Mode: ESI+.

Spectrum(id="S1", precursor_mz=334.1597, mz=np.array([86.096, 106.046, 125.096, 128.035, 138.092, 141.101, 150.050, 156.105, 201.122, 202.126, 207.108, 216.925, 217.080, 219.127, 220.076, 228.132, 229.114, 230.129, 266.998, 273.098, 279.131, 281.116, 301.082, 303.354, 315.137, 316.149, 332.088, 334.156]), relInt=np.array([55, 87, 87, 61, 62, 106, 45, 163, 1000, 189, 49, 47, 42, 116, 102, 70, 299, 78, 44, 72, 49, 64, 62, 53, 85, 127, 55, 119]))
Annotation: Ion C13H24N3O7+, likely [M+H]+ of C13H23N3O7; structure open. A better scan would help confirm this. (p = 0.78). Retention 0.8 min.
Fragment ions: m/z 334.156 C13H24N3O7+ precursor; m/z 316.149 C13H22N3O6+; m/z 228.132 C10H18N3O3+; m/z 217.080 C8H13N2O5+; m/z 201.122 C9H17N2O3+; m/z 150.050 C3H8N3O4+; m/z 141.101 C7H13N2O+; m/z 125.096 C8H13O+; m/z 86.096 C5H12N+
Ranked candidates for C13H23N3O7 [M+H]+: Ile-Asp-Ser, CCC(C)C(N)C(=O)NC(CC(=O)O)C(=O)NC(CO)C(=O)O, p=0.14; Leu-Asp-Ser, CC(C)CC(N)C(=O)NC(CC(=O)O)C(=O)NC(CO)C(=O)O, p=0.08; Asp-Ile-Ser, CCC(C)C(NC(=O)C(N)CC(=O)O)C(=O)NC(CO)C(=O)O, p=0.06; Asp-Leu-Ser, CC(C)CC(NC(=O)C(N)CC(=O)O)C(=O)NC(CO)C(=O)O, p=0.06; something else, p=0.66

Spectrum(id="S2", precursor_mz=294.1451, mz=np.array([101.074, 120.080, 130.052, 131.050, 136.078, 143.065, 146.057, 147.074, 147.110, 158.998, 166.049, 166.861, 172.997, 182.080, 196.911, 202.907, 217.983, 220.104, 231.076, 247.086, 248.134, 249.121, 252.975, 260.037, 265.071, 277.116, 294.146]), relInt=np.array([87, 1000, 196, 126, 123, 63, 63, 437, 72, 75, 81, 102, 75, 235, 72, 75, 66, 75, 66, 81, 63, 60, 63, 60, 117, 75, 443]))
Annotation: Tentatively Phe-Gln, NC(=O)CCC(NC(=O)C(N)Cc1ccccc1)C(=O)O or a related isomer (C14H19N3O4, [M+H]+). Likely class: Carboxylic acids and derivatives. (p = 0.58). Retention 1.3 min.
Fragment ions: m/z 294.146 C14H20N3O4+ precursor; m/z 277.116 C14H17N2O4+; m/z 249.121 C13H17N2O3+; m/z 231.076 C12H11N2O3+; m/z 182.080 C9H12NO3+; m/z 166.049 C8H8NO3+; m/z 130.052 C8H6N2+•; m/z 120.080 C8H10N+
Ranked candidates for C14H19N3O4 [M+H]+: Phe-Gln, NC(=O)CCC(NC(=O)C(N)Cc1ccccc1)C(=O)O, p=0.43; something else, p=0.57

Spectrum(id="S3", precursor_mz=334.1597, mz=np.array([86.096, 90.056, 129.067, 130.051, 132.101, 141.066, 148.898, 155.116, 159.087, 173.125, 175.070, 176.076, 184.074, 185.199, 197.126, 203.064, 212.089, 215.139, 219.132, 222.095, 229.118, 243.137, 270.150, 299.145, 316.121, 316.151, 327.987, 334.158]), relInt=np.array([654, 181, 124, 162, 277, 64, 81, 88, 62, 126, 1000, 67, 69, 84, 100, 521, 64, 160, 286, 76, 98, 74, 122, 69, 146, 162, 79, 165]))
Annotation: Ion C13H24N3O7+, likely [M+H]+ of C13H23N3O7; structure open. (p = 0.75). Retention 1.9 min.
Fragment ions: m/z 334.158 C13H24N3O7+ precursor; m/z 316.151 C13H22N3O6+; m/z 229.118 C10H17N2O4+; m/z 222.095 C8H16NO6+; m/z 219.132 C9H19N2O4+; m/z 215.139 C10H19N2O3+; m/z 197.126 C10H17N2O2+; m/z 184.074 C12H10NO+; m/z 175.070 C6H11N2O4+; m/z 155.116 C8H15N2O+; m/z 141.066 C6H9N2O2+; m/z 132.101 C6H14NO2+; m/z 86.096 C5H12N+
Ranked candidates for C13H23N3O7 [M+H]+: Ser-Asp-Leu, CC(C)CC(NC(=O)C(CC(=O)O)NC(=O)C(N)CO)C(=O)O, p=0.14; Asp-Ser-Leu, CC(C)CC(NC(=O)C(CO)NC(=O)C(N)CC(=O)O)C(=O)O, p=0.12; Ser-Asp-Ile, CCC(C)C(NC(=O)C(CC(=O)O)NC(=O)C(N)CO)C(=O)O, p=0.12; Asp-Ser-Ile, CCC(C)C(NC(=O)C(CO)NC(=O)C(N)CC(=O)O)C(=O)O, p=0.09; something else, p=0.53

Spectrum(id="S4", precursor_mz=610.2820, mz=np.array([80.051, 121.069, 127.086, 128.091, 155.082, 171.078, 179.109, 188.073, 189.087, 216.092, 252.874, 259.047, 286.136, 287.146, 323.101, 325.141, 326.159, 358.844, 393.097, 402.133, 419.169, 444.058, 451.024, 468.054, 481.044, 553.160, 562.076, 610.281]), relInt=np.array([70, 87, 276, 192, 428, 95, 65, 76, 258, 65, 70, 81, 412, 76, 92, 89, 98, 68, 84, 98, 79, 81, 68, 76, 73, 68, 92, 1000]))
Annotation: Ion formula probably C26H40N7O10+. A better scan would help confirm this. (p = 0.69). Retention 2.0 min.
Fragment ions: m/z 610.281 C26H40N7O10+ precursor; m/z 393.097 C11H17N6O10+; m/z 171.078 C10H9N3+•; m/z 155.082 C7H11N2O2+; m/z 127.086 C6H11N2O+
Ranked candidates for C26H39N7O10 [M+H]+: NCC(=O)N1CCCC1C(=O)N1CC(O)CC1C(=O)NCC(=O)N1CCCC1C(=O)N1CC(O)CC1C(=O)NCC(=O)O, p=0.24; CC(O)C(N)C(=O)NC(CO)C(=O)N1CCCC1C(=O)NCC(=O)NC(Cc1ccc(O)cc1)C(=O)NC(CO)C(N)=O, p=0.09; something else, p=0.67

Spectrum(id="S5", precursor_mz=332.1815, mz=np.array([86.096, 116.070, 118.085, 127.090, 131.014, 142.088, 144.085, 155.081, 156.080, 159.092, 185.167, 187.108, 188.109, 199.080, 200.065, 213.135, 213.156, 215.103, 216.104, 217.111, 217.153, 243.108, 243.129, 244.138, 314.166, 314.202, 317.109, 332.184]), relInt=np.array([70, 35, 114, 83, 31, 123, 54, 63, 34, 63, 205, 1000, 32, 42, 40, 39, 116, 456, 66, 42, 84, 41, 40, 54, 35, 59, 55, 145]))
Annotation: Ion formula probably C14H26N3O6+. (p = 0.63). Retention 2.2 min.
Fragment ions: m/z 217.153 C10H21N2O3+; m/z 215.103 C9H15N2O4+; m/z 200.065 C7H10N3O4+; m/z 187.108 C8H15N2O3+; m/z 159.092 C10H11N2+; m/z 155.081 C7H11N2O2+; m/z 118.085 C5H12NO2+; m/z 86.096 C5H12N+
Ranked candidates for C14H25N3O6 [M+H]+: Asp-Val-Val, CC(C)C(NC(=O)C(NC(=O)C(N)CC(=O)O)C(C)C)C(=O)O, p=0.19; something else, p=0.81

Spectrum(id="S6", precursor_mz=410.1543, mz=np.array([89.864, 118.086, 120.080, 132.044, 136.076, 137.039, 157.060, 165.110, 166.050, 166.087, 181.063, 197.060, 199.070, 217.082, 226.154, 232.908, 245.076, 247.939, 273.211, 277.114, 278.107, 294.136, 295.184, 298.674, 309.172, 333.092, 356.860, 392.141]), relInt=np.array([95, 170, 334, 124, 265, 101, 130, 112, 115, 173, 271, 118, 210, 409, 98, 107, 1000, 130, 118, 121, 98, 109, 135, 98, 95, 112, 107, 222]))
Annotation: Losses from the precursor: H2O to 392.141. Ranked ion formulas (unconfirmed): C19H25FN3O4S+, score 0.73. If right, neutral C19H24FN3O4S, [M+H]+. Under C19H25FN3O4S+: main product ions: 392.141 C19H23FN3O3S+, 278.107 C17H13FN3+, 277.114 C15H18FN2S+, 166.087 C6H13FNO3+, 165.110 C8H18FS+, 157.060 C6H9N2O3+, 136.076 C5H11FNO2+, 132.044 C8H6NO+, 120.080 C8H10N+, 118.086 C5H12NO2+. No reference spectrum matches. Retention 2.4 min.

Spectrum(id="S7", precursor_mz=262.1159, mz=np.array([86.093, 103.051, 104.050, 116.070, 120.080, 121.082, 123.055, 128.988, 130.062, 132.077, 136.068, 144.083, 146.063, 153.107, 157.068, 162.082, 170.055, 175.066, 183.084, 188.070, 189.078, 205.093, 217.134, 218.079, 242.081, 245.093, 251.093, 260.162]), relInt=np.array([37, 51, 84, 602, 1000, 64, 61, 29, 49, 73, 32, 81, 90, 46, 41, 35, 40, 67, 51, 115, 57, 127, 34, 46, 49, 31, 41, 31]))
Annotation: By mass alone: 120.080 C8H10N+, 116.070 C5H10NO2+. Formula: undetermined. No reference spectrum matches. Retention 2.4 min.

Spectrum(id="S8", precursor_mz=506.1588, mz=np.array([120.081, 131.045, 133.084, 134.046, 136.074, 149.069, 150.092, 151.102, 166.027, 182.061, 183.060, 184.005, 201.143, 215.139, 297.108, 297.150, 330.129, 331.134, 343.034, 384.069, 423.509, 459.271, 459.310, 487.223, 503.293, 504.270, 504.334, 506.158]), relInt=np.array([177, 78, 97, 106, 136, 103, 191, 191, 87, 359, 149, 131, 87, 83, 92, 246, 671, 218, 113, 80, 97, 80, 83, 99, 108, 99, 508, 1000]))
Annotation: By mass alone: 120.081 C8H10N+. Formula: undetermined. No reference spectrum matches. Retention 2.9 min.

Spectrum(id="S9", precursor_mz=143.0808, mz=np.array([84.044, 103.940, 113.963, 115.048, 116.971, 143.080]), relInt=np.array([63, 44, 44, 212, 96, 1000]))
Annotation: Losses from the precursor: C2H4 to 115.048. By mass alone: 84.044 C4H6NO+. Formula: undetermined. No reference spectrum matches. Retention 3.0 min.

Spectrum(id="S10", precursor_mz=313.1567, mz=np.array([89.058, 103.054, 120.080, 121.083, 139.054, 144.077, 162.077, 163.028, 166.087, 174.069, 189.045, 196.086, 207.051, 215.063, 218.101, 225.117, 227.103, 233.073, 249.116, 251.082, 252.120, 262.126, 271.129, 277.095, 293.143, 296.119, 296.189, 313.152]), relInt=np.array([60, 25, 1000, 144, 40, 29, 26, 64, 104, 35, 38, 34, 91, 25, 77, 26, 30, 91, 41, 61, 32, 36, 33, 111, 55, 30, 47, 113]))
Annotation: [M+H]+ of C18H20N2O3: Phe-Phe, NC(Cc1ccccc1)C(=O)NC(Cc1ccccc1)C(=O)O, or an isomer much like it. Likely class: Carboxylic acids and derivatives. A better scan would help confirm this. (p = 0.91). Retention 3.1 min.
Fragment ions: m/z 313.152 C18H21N2O3+ precursor; m/z 251.082 C15H11N2O2+; m/z 120.080 C8H10N+
Ranked candidates for C18H20N2O3 [M+H]+: Phe-Phe, NC(Cc1ccccc1)C(=O)NC(Cc1ccccc1)C(=O)O, p=0.91; something else, p=0.09

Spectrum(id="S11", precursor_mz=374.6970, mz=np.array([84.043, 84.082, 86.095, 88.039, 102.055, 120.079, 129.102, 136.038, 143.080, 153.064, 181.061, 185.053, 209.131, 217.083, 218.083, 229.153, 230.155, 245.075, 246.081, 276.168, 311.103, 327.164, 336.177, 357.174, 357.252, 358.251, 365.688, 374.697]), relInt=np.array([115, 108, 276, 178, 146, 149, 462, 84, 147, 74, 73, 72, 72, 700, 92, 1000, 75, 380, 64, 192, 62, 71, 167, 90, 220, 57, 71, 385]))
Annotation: By mass alone: 102.055 C4H8NO2+, 88.039 C3H6NO2+, 84.043 C4H6NO+. Formula: undetermined. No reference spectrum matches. Retention 3.1 min.

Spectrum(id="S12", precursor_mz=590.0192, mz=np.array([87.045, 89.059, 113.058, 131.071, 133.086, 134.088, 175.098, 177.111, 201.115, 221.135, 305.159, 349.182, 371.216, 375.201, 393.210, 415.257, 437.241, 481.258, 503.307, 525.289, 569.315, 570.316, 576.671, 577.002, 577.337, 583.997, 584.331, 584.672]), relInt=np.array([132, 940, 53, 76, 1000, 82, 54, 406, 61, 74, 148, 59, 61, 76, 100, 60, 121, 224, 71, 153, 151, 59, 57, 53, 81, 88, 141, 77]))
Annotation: By mass alone: 133.086 C6H13O3+, 131.071 C6H11O3+, 89.059 C4H9O2+. Formula: undetermined. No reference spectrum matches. Retention 3.8 min.

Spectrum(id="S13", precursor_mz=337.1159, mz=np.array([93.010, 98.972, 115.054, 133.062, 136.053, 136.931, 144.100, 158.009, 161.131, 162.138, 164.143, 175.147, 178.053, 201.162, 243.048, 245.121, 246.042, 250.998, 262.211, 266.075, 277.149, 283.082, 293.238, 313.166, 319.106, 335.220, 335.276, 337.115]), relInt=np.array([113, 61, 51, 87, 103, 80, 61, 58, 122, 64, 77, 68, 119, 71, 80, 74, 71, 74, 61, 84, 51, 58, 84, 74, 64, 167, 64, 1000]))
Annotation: Composition C17H18N2NaO4+; not identified further. Another ion of the same compound would help confirm this. Retention 4.1 min.

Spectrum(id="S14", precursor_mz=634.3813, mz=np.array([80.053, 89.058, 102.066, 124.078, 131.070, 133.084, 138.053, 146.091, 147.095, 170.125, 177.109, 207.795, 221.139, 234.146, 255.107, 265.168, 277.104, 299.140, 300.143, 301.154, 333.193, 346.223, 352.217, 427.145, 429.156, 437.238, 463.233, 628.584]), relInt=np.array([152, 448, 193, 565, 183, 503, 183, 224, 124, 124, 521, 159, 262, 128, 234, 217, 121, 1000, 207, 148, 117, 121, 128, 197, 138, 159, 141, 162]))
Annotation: By mass alone: 146.091 C5H12N3O2+. Formula: undetermined. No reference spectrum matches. Retention 4.4 min.

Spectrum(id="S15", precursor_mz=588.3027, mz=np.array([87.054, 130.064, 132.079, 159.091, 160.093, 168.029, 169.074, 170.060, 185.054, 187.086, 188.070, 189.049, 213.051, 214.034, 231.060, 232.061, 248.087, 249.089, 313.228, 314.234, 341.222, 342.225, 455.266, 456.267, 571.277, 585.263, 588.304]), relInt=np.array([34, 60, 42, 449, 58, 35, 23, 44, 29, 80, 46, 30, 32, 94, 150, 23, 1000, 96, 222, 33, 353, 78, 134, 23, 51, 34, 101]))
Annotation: Tentatively CCCCCCCCCC(=O)NC(Cc1c[nH]c2ccccc12)C(=O)NC(CC(N)=O)C(=O)NC(CC(=O)O)C(=O)O or a related isomer (C29H41N5O8, [M+H]+). Likely class: Polypeptides. (p = 0.66). Retention 4.9 min.
Fragment ions: m/z 588.304 C29H42N5O8+ precursor; m/z 571.277 C29H39N4O8+; m/z 341.222 C21H29N2O2+; m/z 248.087 C8H14N3O6+; m/z 231.060 C8H11N2O6+; m/z 188.070 C11H10NO2+; m/z 187.086 C11H11N2O+; m/z 159.091 C10H11N2+; m/z 132.079 C9H10N+; m/z 130.064 C9H8N+
Ranked candidates for C29H41N5O8 [M+H]+: CCCCCCCCCC(=O)NC(Cc1c[nH]c2ccccc12)C(=O)NC(CC(N)=O)C(=O)NC(CC(=O)O)C(=O)O, p=0.66; something else, p=0.34

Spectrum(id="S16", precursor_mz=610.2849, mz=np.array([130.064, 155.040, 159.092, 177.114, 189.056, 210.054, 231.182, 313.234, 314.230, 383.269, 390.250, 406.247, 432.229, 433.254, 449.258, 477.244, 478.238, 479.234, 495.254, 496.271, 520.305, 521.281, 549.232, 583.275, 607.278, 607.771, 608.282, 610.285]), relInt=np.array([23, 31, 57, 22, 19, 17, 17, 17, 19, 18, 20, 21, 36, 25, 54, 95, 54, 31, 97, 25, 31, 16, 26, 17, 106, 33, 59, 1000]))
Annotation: Composition C29H41N5NaO8+; not identified further. Likely class: Polypeptides. Another ion of the same compound would help confirm this. (p = 0.97). Retention 4.9 min.
Fragment ions: m/z 549.232 C27H34N4NaO7+; m/z 521.281 C27H41N2O8+; m/z 495.254 C25H36N4NaO5+; m/z 231.182 C13H24N2Na+; m/z 210.054 C13H8NO2+; m/z 130.064 C9H8N+

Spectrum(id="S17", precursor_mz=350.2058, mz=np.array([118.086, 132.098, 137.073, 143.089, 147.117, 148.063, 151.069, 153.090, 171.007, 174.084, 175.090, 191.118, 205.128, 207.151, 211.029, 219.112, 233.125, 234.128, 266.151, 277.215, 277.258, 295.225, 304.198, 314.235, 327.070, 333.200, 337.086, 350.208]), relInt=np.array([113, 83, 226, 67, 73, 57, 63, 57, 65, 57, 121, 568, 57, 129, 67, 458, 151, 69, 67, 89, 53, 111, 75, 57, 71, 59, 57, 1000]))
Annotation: Tentatively Phe-Ala-Leu, CC(C)CC(NC(=O)C(C)NC(=O)C(N)Cc1ccccc1)C(=O)O or a related isomer (C18H27N3O4, [M+H]+). A better scan would help confirm this. (p = 0.54). Retention 4.9 min.
Fragment ions: m/z 350.208 C18H28N3O4+ precursor; m/z 277.215 C16H27N3O+•; m/z 219.112 C12H15N2O2+; m/z 191.118 C11H15N2O+; m/z 153.090 C9H13O2+; m/z 147.117 C11H15+; m/z 118.086 C5H12NO2+
Ranked candidates for C18H27N3O4 [M+H]+: Ala-Phe-Leu, CC(C)CC(NC(=O)C(Cc1ccccc1)NC(=O)C(C)N)C(=O)O, p=0.17; Phe-Ala-Leu, CC(C)CC(NC(=O)C(C)NC(=O)C(N)Cc1ccccc1)C(=O)O, p=0.07; something else, p=0.76

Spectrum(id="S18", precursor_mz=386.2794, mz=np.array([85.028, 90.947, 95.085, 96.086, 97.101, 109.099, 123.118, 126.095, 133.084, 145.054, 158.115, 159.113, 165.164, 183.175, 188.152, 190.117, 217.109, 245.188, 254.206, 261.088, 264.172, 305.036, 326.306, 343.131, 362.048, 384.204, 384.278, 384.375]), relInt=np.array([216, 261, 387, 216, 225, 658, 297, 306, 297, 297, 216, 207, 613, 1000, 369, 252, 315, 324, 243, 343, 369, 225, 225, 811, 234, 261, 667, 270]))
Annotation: By mass alone: 165.164 C12H21+, 97.101 C7H13+, 95.085 C7H11+, 85.028 C4H5O2+. Formula: undetermined. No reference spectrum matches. Retention 5.0 min.

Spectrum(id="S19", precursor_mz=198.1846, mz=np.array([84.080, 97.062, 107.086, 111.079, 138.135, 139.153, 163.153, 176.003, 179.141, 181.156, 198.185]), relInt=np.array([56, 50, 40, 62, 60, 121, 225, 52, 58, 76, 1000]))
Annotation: Ion formula probably C12H24NO+. Retention 5.3 min.

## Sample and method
Species: Homo sapiens
Instrument: maXis
Study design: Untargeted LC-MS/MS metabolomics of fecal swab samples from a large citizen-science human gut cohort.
Clinical group: unhealthy (not otherwise specified)
Material: feces
Extract: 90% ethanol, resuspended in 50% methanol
Project: AmericanGut3K dataset
